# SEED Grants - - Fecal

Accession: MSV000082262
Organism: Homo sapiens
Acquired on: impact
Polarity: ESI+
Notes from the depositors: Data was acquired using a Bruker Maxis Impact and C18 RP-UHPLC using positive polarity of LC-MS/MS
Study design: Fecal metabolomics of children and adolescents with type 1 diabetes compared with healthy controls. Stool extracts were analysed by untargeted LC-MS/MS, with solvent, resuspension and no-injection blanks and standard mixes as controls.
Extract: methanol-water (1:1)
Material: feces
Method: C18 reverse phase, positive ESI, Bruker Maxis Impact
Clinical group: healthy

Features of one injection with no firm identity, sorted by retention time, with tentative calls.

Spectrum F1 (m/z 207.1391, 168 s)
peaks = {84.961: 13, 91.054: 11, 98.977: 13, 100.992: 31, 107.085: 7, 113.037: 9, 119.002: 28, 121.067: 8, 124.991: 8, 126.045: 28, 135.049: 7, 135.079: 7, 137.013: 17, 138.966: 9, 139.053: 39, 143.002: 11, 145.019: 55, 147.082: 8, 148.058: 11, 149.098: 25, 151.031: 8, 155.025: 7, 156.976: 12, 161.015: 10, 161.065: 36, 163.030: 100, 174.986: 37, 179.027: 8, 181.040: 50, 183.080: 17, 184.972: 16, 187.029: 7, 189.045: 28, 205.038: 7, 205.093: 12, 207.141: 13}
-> Ion formula probably C13H19O2+. This scan alone may not settle the call. Much of the strong signal is not assigned to this ion.

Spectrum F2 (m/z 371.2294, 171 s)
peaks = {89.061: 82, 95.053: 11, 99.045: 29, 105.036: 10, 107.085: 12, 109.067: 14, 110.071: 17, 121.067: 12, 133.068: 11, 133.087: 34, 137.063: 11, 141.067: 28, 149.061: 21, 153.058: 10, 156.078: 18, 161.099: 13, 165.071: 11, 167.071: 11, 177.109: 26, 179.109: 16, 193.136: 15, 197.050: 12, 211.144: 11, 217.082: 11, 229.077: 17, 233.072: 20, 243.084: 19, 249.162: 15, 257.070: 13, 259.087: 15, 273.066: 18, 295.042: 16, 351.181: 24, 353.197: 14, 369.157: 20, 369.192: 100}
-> Ion formula probably C16H35O9+. This scan alone may not settle the call. Much of the strong signal is not assigned to this ion.

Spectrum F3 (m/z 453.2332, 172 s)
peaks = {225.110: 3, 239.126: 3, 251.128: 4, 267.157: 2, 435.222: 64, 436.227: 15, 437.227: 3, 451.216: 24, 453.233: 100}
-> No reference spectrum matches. Tentative formulas, best first: C25H30FN4O3+, score 0.12. Losses from the precursor: H2O to 435.222.

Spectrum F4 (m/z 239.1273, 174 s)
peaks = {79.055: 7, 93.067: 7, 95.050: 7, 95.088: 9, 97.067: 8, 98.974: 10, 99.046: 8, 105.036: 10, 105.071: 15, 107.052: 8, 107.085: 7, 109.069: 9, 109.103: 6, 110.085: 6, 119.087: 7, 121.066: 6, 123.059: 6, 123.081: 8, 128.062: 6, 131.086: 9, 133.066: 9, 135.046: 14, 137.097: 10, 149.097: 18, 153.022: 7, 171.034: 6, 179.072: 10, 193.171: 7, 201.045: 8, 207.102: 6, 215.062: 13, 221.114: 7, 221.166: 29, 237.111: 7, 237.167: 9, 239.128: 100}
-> Ion formula probably C13H19O4+.
Annotated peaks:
  79.055 C6H7+
  95.050 C6H7O+
  97.067 C6H9O+
  99.046 C5H7O2+
  105.071 C8H9+
  107.085 C8H11+
  109.103 C8H13+
  119.087 C9H11+
  121.066 C8H9O+
  123.081 C8H11O+
  131.086 C10H11+
  133.066 C9H9O+
  135.046 C8H7O2+
  137.097 C9H13O+
  149.097 C10H13O+ (loss of C3H6O3)
  179.072 C10H11O3+ (loss of C3H8O)
  207.102 C12H15O3+ (loss of CH4O)
  239.128 C13H19O4+ precursor

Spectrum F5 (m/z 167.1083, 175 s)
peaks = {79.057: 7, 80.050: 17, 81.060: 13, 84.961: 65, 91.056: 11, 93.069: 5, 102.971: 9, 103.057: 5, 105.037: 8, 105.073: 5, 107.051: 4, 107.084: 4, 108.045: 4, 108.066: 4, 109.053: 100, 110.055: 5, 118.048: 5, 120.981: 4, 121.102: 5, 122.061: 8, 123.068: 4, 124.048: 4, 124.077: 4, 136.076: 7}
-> Ion formula probably C10H15O2+. This scan alone may not settle the call. Much of the strong signal is not assigned to this ion.

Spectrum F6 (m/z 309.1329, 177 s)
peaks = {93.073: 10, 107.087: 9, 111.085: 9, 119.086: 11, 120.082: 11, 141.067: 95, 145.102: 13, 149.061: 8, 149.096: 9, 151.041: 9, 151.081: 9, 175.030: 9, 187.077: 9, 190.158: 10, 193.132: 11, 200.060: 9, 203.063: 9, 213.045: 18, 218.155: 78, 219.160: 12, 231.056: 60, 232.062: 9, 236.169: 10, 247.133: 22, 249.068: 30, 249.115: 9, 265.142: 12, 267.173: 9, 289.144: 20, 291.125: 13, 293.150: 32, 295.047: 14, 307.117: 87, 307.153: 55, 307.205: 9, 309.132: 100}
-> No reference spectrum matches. No confident formula. Losses from the precursor: H2O to 291.125, CO2 to 265.142. Small ions: 107.087 C8H11+.

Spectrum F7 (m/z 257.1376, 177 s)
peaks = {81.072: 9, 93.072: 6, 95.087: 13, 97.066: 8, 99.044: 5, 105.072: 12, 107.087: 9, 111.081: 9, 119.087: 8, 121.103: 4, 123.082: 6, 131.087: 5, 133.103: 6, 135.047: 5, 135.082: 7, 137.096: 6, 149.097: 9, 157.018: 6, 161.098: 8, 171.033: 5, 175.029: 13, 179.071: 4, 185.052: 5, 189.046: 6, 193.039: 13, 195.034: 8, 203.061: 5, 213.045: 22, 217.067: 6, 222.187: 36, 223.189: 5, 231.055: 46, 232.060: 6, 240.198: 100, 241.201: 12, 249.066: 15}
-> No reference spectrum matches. No confident formula. Small ions: 107.087 C8H11+, 95.087 C7H11+, 81.072 C6H9+.

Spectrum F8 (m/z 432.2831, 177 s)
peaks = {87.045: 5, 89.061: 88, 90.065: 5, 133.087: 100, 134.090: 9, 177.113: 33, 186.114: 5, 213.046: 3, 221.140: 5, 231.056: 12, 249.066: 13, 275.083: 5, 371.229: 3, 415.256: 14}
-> Likely Nonaethylene glycol, OCCOCCOCCOCCOCCOCCOCCOCCOCCO (C18H38O10, [M+NH4]+). Class: Organooxygen compounds.
Possible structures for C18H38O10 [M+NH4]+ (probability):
  Nonaethylene glycol, OCCOCCOCCOCCOCCOCCOCCOCCOCCO: 85%
  not listed: 15%
Annotated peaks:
  87.045 C4H7O2+
  89.061 C4H9O2+
  133.087 C6H13O3+
  177.113 C8H17O4+
  186.114 C9H16NO3+
  221.140 C10H21O5+
  415.256 C18H39O10+ (loss of NH3)

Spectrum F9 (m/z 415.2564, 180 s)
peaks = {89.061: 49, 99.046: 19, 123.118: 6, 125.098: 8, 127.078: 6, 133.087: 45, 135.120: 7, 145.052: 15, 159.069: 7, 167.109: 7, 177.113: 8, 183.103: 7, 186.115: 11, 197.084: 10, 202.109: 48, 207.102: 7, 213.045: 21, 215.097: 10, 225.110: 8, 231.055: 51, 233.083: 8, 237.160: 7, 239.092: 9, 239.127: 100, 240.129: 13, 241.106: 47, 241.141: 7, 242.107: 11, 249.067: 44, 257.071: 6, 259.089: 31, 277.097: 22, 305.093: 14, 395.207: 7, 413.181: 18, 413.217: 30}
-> Ion formula probably C18H39O10+. This scan alone may not settle the call. Much of the strong signal is not assigned to this ion.

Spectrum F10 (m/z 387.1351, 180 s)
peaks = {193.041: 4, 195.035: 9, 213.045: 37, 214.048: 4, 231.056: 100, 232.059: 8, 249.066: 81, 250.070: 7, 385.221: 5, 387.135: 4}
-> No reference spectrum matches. Tentative formulas, best first: C20H20FN2O5+, score 0.09.

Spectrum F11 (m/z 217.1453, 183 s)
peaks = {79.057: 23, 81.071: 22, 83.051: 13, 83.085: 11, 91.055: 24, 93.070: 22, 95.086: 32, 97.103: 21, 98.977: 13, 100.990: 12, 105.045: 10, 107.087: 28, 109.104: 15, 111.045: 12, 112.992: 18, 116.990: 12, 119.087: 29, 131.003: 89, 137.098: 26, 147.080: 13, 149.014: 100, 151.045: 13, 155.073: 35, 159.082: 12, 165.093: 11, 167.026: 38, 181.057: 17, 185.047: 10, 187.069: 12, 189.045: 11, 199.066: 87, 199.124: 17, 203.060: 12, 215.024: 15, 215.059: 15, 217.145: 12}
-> Ion formula probably C11H21O4+. Much of the strong signal is not assigned to this ion.

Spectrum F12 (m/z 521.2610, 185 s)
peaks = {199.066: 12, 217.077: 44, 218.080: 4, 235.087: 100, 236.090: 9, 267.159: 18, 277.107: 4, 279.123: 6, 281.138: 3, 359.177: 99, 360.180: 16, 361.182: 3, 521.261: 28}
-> Ion formula probably C22H42NaO12+. Another ion of the same compound would help confirm this. Much of the strong signal is not assigned to this ion.

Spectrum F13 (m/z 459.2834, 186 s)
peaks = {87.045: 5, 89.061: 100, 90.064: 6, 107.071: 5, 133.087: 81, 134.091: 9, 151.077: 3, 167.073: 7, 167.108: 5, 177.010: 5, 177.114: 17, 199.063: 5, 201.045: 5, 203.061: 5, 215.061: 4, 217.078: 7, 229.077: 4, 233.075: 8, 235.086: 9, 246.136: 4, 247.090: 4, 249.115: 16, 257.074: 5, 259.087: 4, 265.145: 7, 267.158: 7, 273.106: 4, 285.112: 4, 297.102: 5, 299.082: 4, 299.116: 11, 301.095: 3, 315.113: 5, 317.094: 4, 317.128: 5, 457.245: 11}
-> Likely decaethylene glycol, OCCOCCOCCOCCOCCOCCOCCOCCOCCOCCO (C20H42O11, [M+H]+). This scan alone may not settle the call.
Possible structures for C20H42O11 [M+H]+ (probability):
  decaethylene glycol, OCCOCCOCCOCCOCCOCCOCCOCCOCCOCCO: 78%
  not listed: 22%
Annotated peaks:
  87.045 C4H7O2+
  89.061 C4H9O2+
  107.071 C4H11O3+
  133.087 C6H13O3+
  167.108 C10H15O2+
  177.114 C8H17O4+
  199.063 C9H11O5+
  249.115 C14H17O4+

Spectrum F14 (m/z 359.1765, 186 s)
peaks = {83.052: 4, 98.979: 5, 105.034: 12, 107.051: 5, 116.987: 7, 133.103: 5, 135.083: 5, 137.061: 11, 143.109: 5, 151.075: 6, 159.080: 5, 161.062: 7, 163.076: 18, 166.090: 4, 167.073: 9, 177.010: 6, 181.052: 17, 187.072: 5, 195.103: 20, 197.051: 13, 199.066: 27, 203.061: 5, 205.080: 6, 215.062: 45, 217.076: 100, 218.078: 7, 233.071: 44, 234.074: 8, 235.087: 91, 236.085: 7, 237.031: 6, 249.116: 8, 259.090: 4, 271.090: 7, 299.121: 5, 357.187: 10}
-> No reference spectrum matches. Tentative formulas, best first: C20H24FN2O3+, score 0.14. Small ions: 143.109 C8H15O2+.

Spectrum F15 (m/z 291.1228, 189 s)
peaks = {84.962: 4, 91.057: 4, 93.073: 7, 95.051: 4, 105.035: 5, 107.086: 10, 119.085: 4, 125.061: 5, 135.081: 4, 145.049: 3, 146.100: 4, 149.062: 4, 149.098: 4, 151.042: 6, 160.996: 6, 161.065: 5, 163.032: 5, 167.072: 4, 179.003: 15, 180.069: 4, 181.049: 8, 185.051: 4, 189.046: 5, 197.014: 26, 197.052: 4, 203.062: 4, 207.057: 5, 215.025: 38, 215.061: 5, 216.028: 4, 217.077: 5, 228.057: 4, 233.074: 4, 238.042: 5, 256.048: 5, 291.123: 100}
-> Ion formula probably C14H20NaO5+. This scan alone may not settle the call.

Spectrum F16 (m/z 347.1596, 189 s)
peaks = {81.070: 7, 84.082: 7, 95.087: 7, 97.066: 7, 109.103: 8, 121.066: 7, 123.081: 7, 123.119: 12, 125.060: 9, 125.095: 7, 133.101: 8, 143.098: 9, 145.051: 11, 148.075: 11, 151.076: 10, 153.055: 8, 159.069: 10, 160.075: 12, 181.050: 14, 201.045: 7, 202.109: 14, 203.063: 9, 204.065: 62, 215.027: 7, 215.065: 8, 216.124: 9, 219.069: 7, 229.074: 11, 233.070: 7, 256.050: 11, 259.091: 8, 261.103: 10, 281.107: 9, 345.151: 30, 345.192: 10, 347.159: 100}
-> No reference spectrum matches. No confident formula. Small ions: 123.119 C9H15+, 109.103 C8H13+, 95.087 C7H11+, 84.082 C5H10N+.
